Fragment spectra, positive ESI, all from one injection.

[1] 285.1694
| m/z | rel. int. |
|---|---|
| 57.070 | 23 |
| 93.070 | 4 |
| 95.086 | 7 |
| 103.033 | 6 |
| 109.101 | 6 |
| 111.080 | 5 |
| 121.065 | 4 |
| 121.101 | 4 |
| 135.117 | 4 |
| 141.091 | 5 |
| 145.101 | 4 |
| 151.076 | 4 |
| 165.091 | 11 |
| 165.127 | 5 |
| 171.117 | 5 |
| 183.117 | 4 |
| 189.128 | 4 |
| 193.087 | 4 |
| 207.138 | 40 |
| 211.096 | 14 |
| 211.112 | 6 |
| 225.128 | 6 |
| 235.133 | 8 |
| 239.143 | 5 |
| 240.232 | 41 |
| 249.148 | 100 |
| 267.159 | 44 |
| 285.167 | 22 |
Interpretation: C15H25O5+; most likely C15H24O5 as [M+H]+. No structure assigned. Retention 10.3 min.
Peak assignments: m/z 57.070 C4H9+; m/z 93.070 C7H9+ (C8H16O5 lost); m/z 95.086 C7H11+ (C8H14O5 lost); m/z 109.101 C8H13+ (C7H12O5 lost); m/z 111.080 C7H11O+ (C8H14O4 lost); m/z 121.065 C8H9O+ (C7H16O4 lost); m/z 121.101 C9H13+ (C6H12O5 lost); m/z 141.091 C8H13O2+ (C7H12O3 lost); m/z 145.101 C11H13+ (C4H12O5 lost); m/z 165.091 C10H13O2+ (C5H12O3 lost); m/z 165.127 C11H17O+ (C4H8O4 lost); m/z 171.117 C13H15+ (C2H10O5 lost); m/z 183.117 C14H15+ (CH10O5 lost); m/z 189.128 C13H17O+ (C2H8O4 lost); m/z 207.138 C13H19O2+ (C2H6O3 lost); m/z 211.096 C11H15O4+ (C4H10O lost); m/z 235.133 C14H19O3+ (CH6O2 lost); m/z 249.148 C15H21O3+ (2 H2O lost); m/z 267.159 C15H23O4+ (H2O lost); m/z 285.167 C15H25O5+ (precursor)

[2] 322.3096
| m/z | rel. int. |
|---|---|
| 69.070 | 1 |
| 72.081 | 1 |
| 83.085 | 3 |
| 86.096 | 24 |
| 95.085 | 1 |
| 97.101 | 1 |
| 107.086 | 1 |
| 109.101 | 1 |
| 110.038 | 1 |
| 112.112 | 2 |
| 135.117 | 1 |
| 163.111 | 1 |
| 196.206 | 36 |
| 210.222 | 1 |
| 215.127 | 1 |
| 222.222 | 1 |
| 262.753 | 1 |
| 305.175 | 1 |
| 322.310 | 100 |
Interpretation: Tentative composition C21H40NO+. Retention 11.0 min.
Peak assignments: m/z 83.085 C6H11+; m/z 86.096 C5H12N+; m/z 109.101 C8H13+; m/z 112.112 C7H14N+; m/z 196.206 C13H26N+ (C8H14O lost); m/z 322.310 C21H40NO+ (precursor)

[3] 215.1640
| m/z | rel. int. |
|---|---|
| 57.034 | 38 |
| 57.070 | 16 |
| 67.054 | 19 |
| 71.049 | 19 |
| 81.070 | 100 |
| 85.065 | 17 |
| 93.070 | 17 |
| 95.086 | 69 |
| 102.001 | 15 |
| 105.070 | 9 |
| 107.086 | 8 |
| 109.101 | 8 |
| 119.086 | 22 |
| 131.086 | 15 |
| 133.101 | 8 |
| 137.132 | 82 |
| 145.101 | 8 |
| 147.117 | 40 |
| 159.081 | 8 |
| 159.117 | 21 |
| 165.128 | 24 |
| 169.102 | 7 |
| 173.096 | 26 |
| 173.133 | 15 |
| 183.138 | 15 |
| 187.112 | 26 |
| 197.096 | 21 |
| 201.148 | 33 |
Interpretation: Mass differences fit CH4O to 183.138. Tentative formulas, best first: C12H23O3+ 0.82. If C12H23O3+: peaks explained: 201.148 C11H21O3+, 183.138 C11H19O2+, 165.128 C11H17O+, 147.117 C11H15+, 145.101 C11H13+, 137.132 C10H17+, 133.101 C10H13+, 131.086 C10H11+, 119.086 C9H11+, 109.101 C8H13+, 107.086 C8H11+, 105.070 C8H9+, 95.086 C7H11+, 93.070 C7H9+, 85.065 C5H9O+, 81.070 C6H9+, 71.049 C4H7O+, 67.054 C5H7+, 57.070 C4H9+, 57.034 C3H5O+. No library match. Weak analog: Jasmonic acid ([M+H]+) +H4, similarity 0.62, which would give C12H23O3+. Retention 11.6 min.

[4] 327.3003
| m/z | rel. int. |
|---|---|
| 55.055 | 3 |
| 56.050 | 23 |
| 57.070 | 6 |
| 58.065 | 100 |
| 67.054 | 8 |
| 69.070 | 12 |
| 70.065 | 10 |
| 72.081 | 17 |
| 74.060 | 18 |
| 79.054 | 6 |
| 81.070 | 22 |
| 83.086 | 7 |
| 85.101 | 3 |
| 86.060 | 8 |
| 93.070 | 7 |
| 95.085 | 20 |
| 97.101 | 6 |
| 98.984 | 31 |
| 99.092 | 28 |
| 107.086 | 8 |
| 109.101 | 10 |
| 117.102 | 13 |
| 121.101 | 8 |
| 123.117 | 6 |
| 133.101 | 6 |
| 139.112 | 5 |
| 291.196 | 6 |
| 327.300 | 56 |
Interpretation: Composition C19H39N2O2+; not identified further. This scan alone may not settle the call. Retention 11.3 min.
Peak assignments: m/z 56.050 C3H6N+; m/z 57.070 C4H9+; m/z 58.065 C3H8N+; m/z 67.054 C5H7+; m/z 69.070 C5H9+; m/z 70.065 C4H8N+; m/z 72.081 C4H10N+; m/z 74.060 C3H8NO+; m/z 79.054 C6H7+; m/z 81.070 C6H9+; m/z 83.086 C6H11+; m/z 86.060 C4H8NO+; m/z 93.070 C7H9+; m/z 95.085 C7H11+; m/z 97.101 C7H13+; m/z 99.092 C5H11N2+; m/z 107.086 C8H11+; m/z 109.101 C8H13+; m/z 117.102 C5H13N2O+; m/z 121.101 C9H13+; m/z 123.117 C9H15+; m/z 133.101 C10H13+ (C9H26N2O2 lost); m/z 139.112 C9H15O+ (C10H24N2O lost); m/z 327.300 C19H39N2O2+ (precursor)

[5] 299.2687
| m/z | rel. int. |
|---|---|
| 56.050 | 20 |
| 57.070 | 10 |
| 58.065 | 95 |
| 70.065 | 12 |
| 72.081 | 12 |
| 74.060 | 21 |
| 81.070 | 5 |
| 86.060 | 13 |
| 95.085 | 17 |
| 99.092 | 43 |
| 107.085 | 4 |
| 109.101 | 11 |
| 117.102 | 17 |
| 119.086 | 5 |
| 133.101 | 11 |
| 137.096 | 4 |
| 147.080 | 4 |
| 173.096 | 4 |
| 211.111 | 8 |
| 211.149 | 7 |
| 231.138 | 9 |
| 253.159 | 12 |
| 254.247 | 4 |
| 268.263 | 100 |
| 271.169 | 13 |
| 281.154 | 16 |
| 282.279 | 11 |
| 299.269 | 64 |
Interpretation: Composition C17H35N2O2+; not identified further. This scan alone may not settle the call. Retention 10.6 min.
Peak assignments: m/z 56.050 C3H6N+; m/z 57.070 C4H9+; m/z 58.065 C3H8N+; m/z 70.065 C4H8N+; m/z 72.081 C4H10N+; m/z 74.060 C3H8NO+; m/z 81.070 C6H9+; m/z 86.060 C4H8NO+; m/z 95.085 C7H11+; m/z 99.092 C5H11N2+; m/z 107.085 C8H11+ (C9H24N2O2 lost); m/z 109.101 C8H13+ (C9H22N2O2 lost); m/z 117.102 C5H13N2O+ (C12H22O lost); m/z 119.086 C9H11+ (C8H24N2O2 lost); m/z 133.101 C10H13+ (C7H22N2O2 lost); m/z 137.096 C9H13O+ (C8H22N2O lost); m/z 254.247 C16H32NO+ (CH3NO lost); m/z 299.269 C17H35N2O2+ (precursor)

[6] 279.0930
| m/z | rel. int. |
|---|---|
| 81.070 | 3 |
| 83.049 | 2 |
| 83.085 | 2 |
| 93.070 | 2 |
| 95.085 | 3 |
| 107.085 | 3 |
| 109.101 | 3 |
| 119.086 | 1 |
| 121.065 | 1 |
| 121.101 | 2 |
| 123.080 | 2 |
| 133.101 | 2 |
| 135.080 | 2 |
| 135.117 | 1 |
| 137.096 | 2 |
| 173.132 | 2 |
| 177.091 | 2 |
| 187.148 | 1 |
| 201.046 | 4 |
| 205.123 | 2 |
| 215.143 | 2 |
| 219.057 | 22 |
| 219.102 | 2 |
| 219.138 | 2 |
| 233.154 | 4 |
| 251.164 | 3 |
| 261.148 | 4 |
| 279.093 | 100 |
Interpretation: Tentative composition C18H16OP+. This scan alone may not settle the call. Retention 10.5 min.

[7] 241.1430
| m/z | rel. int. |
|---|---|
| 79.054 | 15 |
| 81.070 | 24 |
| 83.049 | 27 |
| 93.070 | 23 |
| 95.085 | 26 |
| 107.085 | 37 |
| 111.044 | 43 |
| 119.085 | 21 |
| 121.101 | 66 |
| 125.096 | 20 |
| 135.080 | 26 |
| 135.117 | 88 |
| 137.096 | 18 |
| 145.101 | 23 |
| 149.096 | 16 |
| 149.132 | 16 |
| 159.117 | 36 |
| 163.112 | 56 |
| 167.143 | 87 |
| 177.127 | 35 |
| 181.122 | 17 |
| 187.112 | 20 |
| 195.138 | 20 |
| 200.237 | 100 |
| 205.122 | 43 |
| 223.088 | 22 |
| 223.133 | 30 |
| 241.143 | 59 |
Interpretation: C13H21O4+; most likely C13H20O4 as [M+H]+. No structure assigned. Retention 10.6 min.
Peak assignments: m/z 79.054 C6H7+ (C7H14O4 lost); m/z 81.070 C6H9+ (C7H12O4 lost); m/z 83.049 C5H7O+ (C8H14O3 lost); m/z 93.070 C7H9+ (C6H12O4 lost); m/z 95.085 C7H11+ (C6H10O4 lost); m/z 107.085 C8H11+ (C5H10O4 lost); m/z 111.044 C6H7O2+ (C7H14O2 lost); m/z 119.085 C9H11+ (C4H10O4 lost); m/z 121.101 C9H13+ (C4H8O4 lost); m/z 125.096 C8H13O+ (C5H8O3 lost); m/z 135.080 C9H11O+ (C4H10O3 lost); m/z 135.117 C10H15+ (C3H6O4 lost); m/z 137.096 C9H13O+ (C4H8O3 lost); m/z 145.101 C11H13+ (C2H8O4 lost); m/z 149.096 C10H13O+ (C3H8O3 lost); m/z 149.132 C11H17+ (C2H4O4 lost); m/z 159.117 C12H15+ (CH6O4 lost); m/z 163.112 C11H15O+ (C2H6O3 lost); m/z 167.143 C11H19O+ (C2H2O3 lost); m/z 177.127 C12H17O+ (CH2O2 + H2O lost); m/z 181.122 C11H17O2+ (C2H4O2 lost); m/z 187.112 C13H15O+ (3 H2O lost); m/z 195.138 C12H19O2+ (CH2O2 lost); m/z 205.122 C13H17O2+ (2 H2O lost); m/z 223.133 C13H19O3+ (H2O lost); m/z 241.143 C13H21O4+ (precursor)

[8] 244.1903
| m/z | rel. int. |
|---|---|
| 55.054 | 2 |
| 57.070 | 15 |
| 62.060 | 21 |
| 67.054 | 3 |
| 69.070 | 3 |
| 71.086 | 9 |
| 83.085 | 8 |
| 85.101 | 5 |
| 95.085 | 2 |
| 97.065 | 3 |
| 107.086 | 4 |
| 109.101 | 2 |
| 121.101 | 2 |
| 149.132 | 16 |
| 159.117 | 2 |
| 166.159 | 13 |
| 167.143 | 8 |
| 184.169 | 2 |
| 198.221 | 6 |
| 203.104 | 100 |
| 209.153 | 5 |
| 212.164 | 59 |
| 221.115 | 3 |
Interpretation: Tentative composition C13H26NO3+. Retention 10.5 min.
Peak assignments: m/z 57.070 C4H9+ (C9H17NO3 lost); m/z 62.060 C2H8NO+ (C11H18O2 lost); m/z 71.086 C5H11+ (C8H15NO3 lost); m/z 83.085 C6H11+ (C7H15NO3 lost); m/z 85.101 C6H13+ (C7H13NO3 lost); m/z 107.086 C8H11+ (C5H15NO3 lost); m/z 149.132 C11H17+ (C2H9NO3 lost); m/z 166.159 C11H20N+ (C2H6O3 lost); m/z 167.143 C11H19O+ (C2H7NO2 lost); m/z 209.153 C13H21O2+ (H2O + NH3 lost); m/z 212.164 C12H22NO2+ (CH4O lost)

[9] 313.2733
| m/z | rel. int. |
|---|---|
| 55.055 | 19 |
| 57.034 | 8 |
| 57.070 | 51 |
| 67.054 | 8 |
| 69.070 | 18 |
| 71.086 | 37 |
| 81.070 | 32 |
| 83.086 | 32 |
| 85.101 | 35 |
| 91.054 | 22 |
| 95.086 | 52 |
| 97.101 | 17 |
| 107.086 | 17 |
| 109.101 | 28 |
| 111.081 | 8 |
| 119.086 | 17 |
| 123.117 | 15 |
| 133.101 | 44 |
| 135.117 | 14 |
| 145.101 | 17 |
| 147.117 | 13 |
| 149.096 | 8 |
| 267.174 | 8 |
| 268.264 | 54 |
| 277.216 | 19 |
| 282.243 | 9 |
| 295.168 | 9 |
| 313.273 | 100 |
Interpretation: Composition C19H37O3+; not identified further. Retention 11.8 min.
Peak assignments: m/z 55.055 C4H7+; m/z 57.034 C3H5O+; m/z 57.070 C4H9+; m/z 67.054 C5H7+; m/z 69.070 C5H9+; m/z 71.086 C5H11+; m/z 81.070 C6H9+; m/z 83.086 C6H11+; m/z 85.101 C6H13+; m/z 91.054 C7H7+; m/z 95.086 C7H11+; m/z 97.101 C7H13+; m/z 107.086 C8H11+; m/z 109.101 C8H13+; m/z 111.081 C7H11O+; m/z 119.086 C9H11+ (C10H26O3 lost); m/z 123.117 C9H15+ (C10H22O3 lost); m/z 133.101 C10H13+ (C9H24O3 lost); m/z 135.117 C10H15+ (C9H22O3 lost); m/z 145.101 C11H13+ (C8H24O3 lost); m/z 147.117 C11H15+ (C8H22O3 lost); m/z 149.096 C10H13O+ (C9H24O2 lost); m/z 313.273 C19H37O3+ (precursor)

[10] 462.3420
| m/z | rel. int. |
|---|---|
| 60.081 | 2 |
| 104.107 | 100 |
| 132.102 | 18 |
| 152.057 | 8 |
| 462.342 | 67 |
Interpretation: [M+H]+ of C24H47NO7; probably LDGCC 14:0, CCCCCCCCCCCCCC(=O)OCC(O)COC(OCC[N+](C)(C)C)C(=O)[O-] or a near isomer. Retention 11.4 min.
Candidates for C24H47NO7 [M+H]+, with the chance of each: 46% LDGCC 14:0, CCCCCCCCCCCCCC(=O)OCC(O)COC(OCC[N+](C)(C)C)C(=O)[O-]; 54% other
Peak assignments: m/z 104.107 C5H14NO+; m/z 132.102 C6H14NO2+; m/z 462.342 C24H48NO7+ (precursor)

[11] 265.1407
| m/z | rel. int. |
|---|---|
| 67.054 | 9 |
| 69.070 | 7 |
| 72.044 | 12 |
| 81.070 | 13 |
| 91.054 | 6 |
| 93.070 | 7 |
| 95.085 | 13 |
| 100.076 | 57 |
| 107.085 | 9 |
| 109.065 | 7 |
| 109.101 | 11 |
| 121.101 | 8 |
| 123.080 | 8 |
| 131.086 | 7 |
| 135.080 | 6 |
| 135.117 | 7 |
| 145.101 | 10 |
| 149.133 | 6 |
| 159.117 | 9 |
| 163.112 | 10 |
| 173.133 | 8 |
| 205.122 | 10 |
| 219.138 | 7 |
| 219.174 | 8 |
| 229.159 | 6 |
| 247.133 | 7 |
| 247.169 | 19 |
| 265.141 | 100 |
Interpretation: Composition C13H22NaO4+; not identified further. Another ion of the same compound would help confirm this. Retention 11.0 min.
Peak assignments: m/z 67.054 C5H7+ (C8H15NaO4 lost); m/z 69.070 C5H9+ (C8H13NaO4 lost); m/z 81.070 C6H9+ (C7H13NaO4 lost); m/z 91.054 C7H7+ (C6H15NaO4 lost); m/z 93.070 C7H9+ (C6H13NaO4 lost); m/z 95.085 C7H11+ (C6H11NaO4 lost); m/z 107.085 C8H11+ (C5H11NaO4 lost); m/z 109.065 C7H9O+ (C6H13NaO3 lost); m/z 109.101 C8H13+ (C5H9NaO4 lost); m/z 121.101 C9H13+ (C4H9NaO4 lost); m/z 123.080 C8H11O+ (C5H11NaO3 lost); m/z 131.086 C10H11+ (C3H11NaO4 lost); m/z 135.080 C9H11O+ (C4H11NaO3 lost); m/z 135.117 C10H15+ (C3H7NaO4 lost); m/z 145.101 C11H13+ (C2H9NaO4 lost); m/z 149.133 C11H17+ (C2H5NaO4 lost); m/z 159.117 C12H15+ (CH7NaO4 lost); m/z 163.112 C11H15O+ (C2H7NaO3 lost); m/z 173.133 C13H17+ (H5NaO4 lost); m/z 205.122 C13H17O2+ (H5NaO2 lost); m/z 265.141 C13H22NaO4+ (precursor)

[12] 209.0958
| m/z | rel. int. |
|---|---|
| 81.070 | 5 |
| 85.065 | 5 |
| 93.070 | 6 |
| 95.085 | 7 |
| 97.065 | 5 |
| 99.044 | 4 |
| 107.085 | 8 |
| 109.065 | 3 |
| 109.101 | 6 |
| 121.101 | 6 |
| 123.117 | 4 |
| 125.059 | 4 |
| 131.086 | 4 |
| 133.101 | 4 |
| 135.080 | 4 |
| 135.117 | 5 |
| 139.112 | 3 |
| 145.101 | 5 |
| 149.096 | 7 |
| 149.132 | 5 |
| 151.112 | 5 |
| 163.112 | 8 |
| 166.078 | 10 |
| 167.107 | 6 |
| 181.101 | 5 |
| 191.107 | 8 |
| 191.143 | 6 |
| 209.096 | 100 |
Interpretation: Tentative composition C15H13O+. Retention 10.9 min.

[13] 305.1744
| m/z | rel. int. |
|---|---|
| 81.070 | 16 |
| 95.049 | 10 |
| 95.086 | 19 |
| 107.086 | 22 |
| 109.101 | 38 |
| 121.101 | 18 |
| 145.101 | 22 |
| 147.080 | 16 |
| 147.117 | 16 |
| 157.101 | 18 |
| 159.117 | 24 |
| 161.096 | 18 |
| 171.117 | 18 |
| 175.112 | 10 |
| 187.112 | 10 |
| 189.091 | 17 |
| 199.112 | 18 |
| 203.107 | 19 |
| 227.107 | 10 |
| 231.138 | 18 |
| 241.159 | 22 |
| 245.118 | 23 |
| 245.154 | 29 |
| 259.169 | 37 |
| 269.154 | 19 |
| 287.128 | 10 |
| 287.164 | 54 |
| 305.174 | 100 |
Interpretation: Tentatively C=C1CCC(C2CC(=O)OC2=O)C(=O)CCC2C1CC2(C)C (C18H24O4, [M+H]+). Retention 10.2 min.
Candidates for C18H24O4 [M+H]+, with the chance of each: 50% C=C1CCC(C2CC(=O)OC2=O)C(=O)CCC2C1CC2(C)C; 50% other
Peak assignments: m/z 81.070 C6H9+; m/z 95.049 C6H7O+; m/z 95.086 C7H11+; m/z 107.086 C8H11+ (C10H14O4 lost); m/z 109.101 C8H13+ (C10H12O4 lost); m/z 121.101 C9H13+ (C9H12O4 lost); m/z 145.101 C11H13+ (C7H12O4 lost); m/z 147.080 C10H11O+ (C8H14O3 lost); m/z 147.117 C11H15+ (C7H10O4 lost); m/z 157.101 C12H13+ (C6H12O4 lost); m/z 159.117 C12H15+ (C6H10O4 lost); m/z 161.096 C11H13O+ (C7H12O3 lost); m/z 171.117 C13H15+ (C5H10O4 lost); m/z 175.112 C12H15O+ (C6H10O3 lost); m/z 187.112 C13H15O+ (C5H10O3 lost); m/z 189.091 C12H13O2+ (C6H12O2 lost); m/z 199.112 C14H15O+ (C4H10O3 lost); m/z 203.107 C13H15O2+ (C5H10O2 lost); m/z 227.107 C15H15O2+ (C3H10O2 lost); m/z 231.138 C15H19O2+ (C3H6O2 lost); m/z 241.159 C17H21O+ (CH2O2 + H2O lost); m/z 245.118 C15H17O3+ (C3H8O lost); m/z 245.154 C16H21O2+ (C2H4O2 lost); m/z 259.169 C17H23O2+ (CH2O2 lost); m/z 269.154 C18H21O2+ (2 H2O lost); m/z 287.164 C18H23O3+ (H2O lost); m/z 305.174 C18H25O4+ (precursor)

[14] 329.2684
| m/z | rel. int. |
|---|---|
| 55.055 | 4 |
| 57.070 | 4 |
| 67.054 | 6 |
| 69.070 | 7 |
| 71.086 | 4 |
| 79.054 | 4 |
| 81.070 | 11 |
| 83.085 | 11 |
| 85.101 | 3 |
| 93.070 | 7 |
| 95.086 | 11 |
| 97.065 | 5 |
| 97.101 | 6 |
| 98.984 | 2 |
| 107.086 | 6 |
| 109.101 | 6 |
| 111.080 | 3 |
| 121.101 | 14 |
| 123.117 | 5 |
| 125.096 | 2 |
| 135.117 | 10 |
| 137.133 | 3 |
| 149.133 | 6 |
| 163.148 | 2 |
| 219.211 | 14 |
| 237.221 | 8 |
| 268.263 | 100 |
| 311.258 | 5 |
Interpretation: Composition C19H37O4+; not identified further. Retention 11.5 min.

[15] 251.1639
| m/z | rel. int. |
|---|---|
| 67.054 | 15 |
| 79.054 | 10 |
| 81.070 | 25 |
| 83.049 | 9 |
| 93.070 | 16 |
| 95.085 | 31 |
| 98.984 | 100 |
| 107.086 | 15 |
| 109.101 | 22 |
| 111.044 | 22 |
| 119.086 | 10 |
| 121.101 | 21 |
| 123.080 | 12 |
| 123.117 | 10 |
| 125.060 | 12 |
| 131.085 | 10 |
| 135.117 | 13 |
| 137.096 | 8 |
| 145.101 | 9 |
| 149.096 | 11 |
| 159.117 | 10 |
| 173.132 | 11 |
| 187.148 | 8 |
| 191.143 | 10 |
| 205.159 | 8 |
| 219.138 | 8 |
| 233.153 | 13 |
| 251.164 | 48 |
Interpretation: Composition C15H23O3+; not identified further. Retention 11.3 min.
Peak assignments: m/z 67.054 C5H7+ (C10H16O3 lost); m/z 79.054 C6H7+ (C9H16O3 lost); m/z 81.070 C6H9+ (C9H14O3 lost); m/z 83.049 C5H7O+ (C10H16O2 lost); m/z 93.070 C7H9+ (C8H14O3 lost); m/z 95.085 C7H11+ (C8H12O3 lost); m/z 107.086 C8H11+ (C7H12O3 lost); m/z 109.101 C8H13+ (C7H10O3 lost); m/z 111.044 C6H7O2+ (C9H16O lost); m/z 119.086 C9H11+ (C6H12O3 lost); m/z 121.101 C9H13+ (C6H10O3 lost); m/z 123.080 C8H11O+ (C7H12O2 lost); m/z 123.117 C9H15+ (C6H8O3 lost); m/z 125.060 C7H9O2+ (C8H14O lost); m/z 131.085 C10H11+ (C5H12O3 lost); m/z 135.117 C10H15+ (C5H8O3 lost); m/z 137.096 C9H13O+ (C6H10O2 lost); m/z 145.101 C11H13+ (C4H10O3 lost); m/z 149.096 C10H13O+ (C5H10O2 lost); m/z 159.117 C12H15+ (C3H8O3 lost); m/z 173.132 C13H17+ (C2H6O3 lost); m/z 187.148 C14H19+ (CH2O2 + H2O lost); m/z 191.143 C13H19O+ (C2H4O2 lost); m/z 205.159 C14H21O+ (CH2O2 lost); m/z 219.138 C14H19O2+ (CH4O lost); m/z 233.153 C15H21O2+ (H2O lost); m/z 251.164 C15H23O3+ (precursor)

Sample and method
Listed for the study as a whole: Synechococcus, environmental samples
Instrument: Q Exactive
Preparation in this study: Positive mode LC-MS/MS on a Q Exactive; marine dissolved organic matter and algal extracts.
Method: positive mode MS/MS, Q Exactive
Study: DOM Interlab-LCMS 2021 - lab22
